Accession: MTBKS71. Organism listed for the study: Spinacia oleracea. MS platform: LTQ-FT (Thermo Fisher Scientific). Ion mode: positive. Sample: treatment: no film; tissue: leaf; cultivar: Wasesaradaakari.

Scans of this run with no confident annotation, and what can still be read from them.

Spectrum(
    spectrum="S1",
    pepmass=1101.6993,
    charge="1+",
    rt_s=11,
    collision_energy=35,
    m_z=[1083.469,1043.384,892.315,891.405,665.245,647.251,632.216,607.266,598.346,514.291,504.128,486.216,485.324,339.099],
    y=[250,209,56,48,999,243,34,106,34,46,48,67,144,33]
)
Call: Tentatively Aureobasidin A, CCC(C)C1NC(=O)C2CCCN2C(=O)C(Cc2ccccc2)N(C)C(=O)C(Cc2ccccc2)NC(=O)C(C(C)C)N(C)C(=O)C(C(C)CC)OC(=O)C(C(C)(C)O)N(C)C(=O)C(CC(C)C)NC(=O)C(C(C)C)N(C)C1=O or a related isomer (C60H92N8O11, [M+H]+). Estimated probability 0.56.
Fragment ions: 665.245 C33H37N4O11+

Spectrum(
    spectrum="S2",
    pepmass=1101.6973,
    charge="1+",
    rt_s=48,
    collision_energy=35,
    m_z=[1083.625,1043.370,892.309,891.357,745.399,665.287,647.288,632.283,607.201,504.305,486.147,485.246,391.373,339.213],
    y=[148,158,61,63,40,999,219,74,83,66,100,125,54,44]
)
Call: Tentatively Aureobasidin A, CCC(C)C1NC(=O)C2CCCN2C(=O)C(Cc2ccccc2)N(C)C(=O)C(Cc2ccccc2)NC(=O)C(C(C)C)N(C)C(=O)C(C(C)CC)OC(=O)C(C(C)(C)O)N(C)C(=O)C(CC(C)C)NC(=O)C(C(C)C)N(C)C1=O or a related isomer (C60H92N8O11, [M+H]+). Estimated probability 0.56.
Fragment ions: 607.201 C30H31N4O10+; 391.373 C19H47N6O2+

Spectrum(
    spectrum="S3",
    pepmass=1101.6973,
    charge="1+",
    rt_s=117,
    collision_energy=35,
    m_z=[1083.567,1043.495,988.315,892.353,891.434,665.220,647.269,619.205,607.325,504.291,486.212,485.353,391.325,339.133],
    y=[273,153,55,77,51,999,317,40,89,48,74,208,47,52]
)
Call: Tentatively Aureobasidin A, CCC(C)C1NC(=O)C2CCCN2C(=O)C(Cc2ccccc2)N(C)C(=O)C(Cc2ccccc2)NC(=O)C(C(C)C)N(C)C(=O)C(C(C)CC)OC(=O)C(C(C)(C)O)N(C)C(=O)C(CC(C)C)NC(=O)C(C(C)C)N(C)C1=O or a related isomer (C60H92N8O11, [M+H]+). Estimated probability 0.56.
Fragment ions: 665.220 C31H33N6O11+; 391.325 C19H43N4O4+

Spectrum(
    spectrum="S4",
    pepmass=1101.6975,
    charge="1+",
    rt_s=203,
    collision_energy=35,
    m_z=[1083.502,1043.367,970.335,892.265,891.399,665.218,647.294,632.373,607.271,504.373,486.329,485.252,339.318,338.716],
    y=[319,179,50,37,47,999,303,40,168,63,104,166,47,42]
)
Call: Tentatively Aureobasidin A, CCC(C)C1NC(=O)C2CCCN2C(=O)C(Cc2ccccc2)N(C)C(=O)C(Cc2ccccc2)NC(=O)C(C(C)C)N(C)C(=O)C(C(C)CC)OC(=O)C(C(C)(C)O)N(C)C(=O)C(CC(C)C)NC(=O)C(C(C)C)N(C)C1=O or a related isomer (C60H92N8O11, [M+H]+). Estimated probability 0.56.
Chance of each structure for C60H92N8O11 [M+H]+: 56% Aureobasidin A, CCC(C)C1NC(=O)C2CCCN2C(=O)C(Cc2ccccc2)N(C)C(=O)C(Cc2ccccc2)NC(=O)C(C(C)C)N(C)C(=O)C(C(C)CC)OC(=O)C(C(C)(C)O)N(C)C(=O)C(CC(C)C)NC(=O)C(C(C)C)N(C)C1=O; 44% other
Fragment ions: 665.218 C31H33N6O11+

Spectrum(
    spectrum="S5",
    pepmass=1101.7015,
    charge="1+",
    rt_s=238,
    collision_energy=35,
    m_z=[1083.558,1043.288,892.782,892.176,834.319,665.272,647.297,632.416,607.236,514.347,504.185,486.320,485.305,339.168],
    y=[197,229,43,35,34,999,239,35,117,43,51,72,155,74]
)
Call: Tentatively Aureobasidin A, CCC(C)C1NC(=O)C2CCCN2C(=O)C(Cc2ccccc2)N(C)C(=O)C(Cc2ccccc2)NC(=O)C(C(C)C)N(C)C(=O)C(C(C)CC)OC(=O)C(C(C)(C)O)N(C)C(=O)C(CC(C)C)NC(=O)C(C(C)C)N(C)C1=O or a related isomer (C60H92N8O11, [M+H]+). Estimated probability 0.56.

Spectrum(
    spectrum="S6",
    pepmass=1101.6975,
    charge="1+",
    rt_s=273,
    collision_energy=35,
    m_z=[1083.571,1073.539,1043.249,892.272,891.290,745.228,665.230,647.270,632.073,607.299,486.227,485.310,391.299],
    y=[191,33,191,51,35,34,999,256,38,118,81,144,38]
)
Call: Tentatively Aureobasidin A, CCC(C)C1NC(=O)C2CCCN2C(=O)C(Cc2ccccc2)N(C)C(=O)C(Cc2ccccc2)NC(=O)C(C(C)C)N(C)C(=O)C(C(C)CC)OC(=O)C(C(C)(C)O)N(C)C(=O)C(CC(C)C)NC(=O)C(C(C)C)N(C)C1=O or a related isomer (C60H92N8O11, [M+H]+). Estimated probability 0.56.
Chance of each structure for C60H92N8O11 [M+H]+: 56% Aureobasidin A, CCC(C)C1NC(=O)C2CCCN2C(=O)C(Cc2ccccc2)N(C)C(=O)C(Cc2ccccc2)NC(=O)C(C(C)C)N(C)C(=O)C(C(C)CC)OC(=O)C(C(C)(C)O)N(C)C(=O)C(CC(C)C)NC(=O)C(C(C)C)N(C)C1=O; 44% other
Fragment ions: 665.230 C30H33N8O10+

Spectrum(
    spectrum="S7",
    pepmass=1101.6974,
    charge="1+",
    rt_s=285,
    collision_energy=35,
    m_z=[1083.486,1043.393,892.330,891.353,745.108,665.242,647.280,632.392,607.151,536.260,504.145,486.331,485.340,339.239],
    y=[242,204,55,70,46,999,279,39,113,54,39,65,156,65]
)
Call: Tentatively Aureobasidin A, CCC(C)C1NC(=O)C2CCCN2C(=O)C(Cc2ccccc2)N(C)C(=O)C(Cc2ccccc2)NC(=O)C(C(C)C)N(C)C(=O)C(C(C)CC)OC(=O)C(C(C)(C)O)N(C)C(=O)C(CC(C)C)NC(=O)C(C(C)C)N(C)C1=O or a related isomer (C60H92N8O11, [M+H]+). Estimated probability 0.52.
Chance of each structure for C60H92N8O11 [M+H]+: 45% Aureobasidin A, CCC(C)C1NC(=O)C2CCCN2C(=O)C(Cc2ccccc2)N(C)C(=O)C(Cc2ccccc2)NC(=O)C(C(C)C)N(C)C(=O)C(C(C)CC)OC(=O)C(C(C)(C)O)N(C)C(=O)C(CC(C)C)NC(=O)C(C(C)C)N(C)C1=O; 55% other
Fragment ions: 665.242 C33H37N4O11+; 607.151 C26H23N8O10+

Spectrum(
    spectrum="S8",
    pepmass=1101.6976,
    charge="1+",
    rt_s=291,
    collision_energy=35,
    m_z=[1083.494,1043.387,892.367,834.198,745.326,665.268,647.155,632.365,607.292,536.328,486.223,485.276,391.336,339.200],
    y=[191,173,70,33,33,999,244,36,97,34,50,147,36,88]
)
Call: Tentatively Aureobasidin A, CCC(C)C1NC(=O)C2CCCN2C(=O)C(Cc2ccccc2)N(C)C(=O)C(Cc2ccccc2)NC(=O)C(C(C)C)N(C)C(=O)C(C(C)CC)OC(=O)C(C(C)(C)O)N(C)C(=O)C(CC(C)C)NC(=O)C(C(C)C)N(C)C1=O or a related isomer (C60H92N8O11, [M+H]+). Estimated probability 0.56.
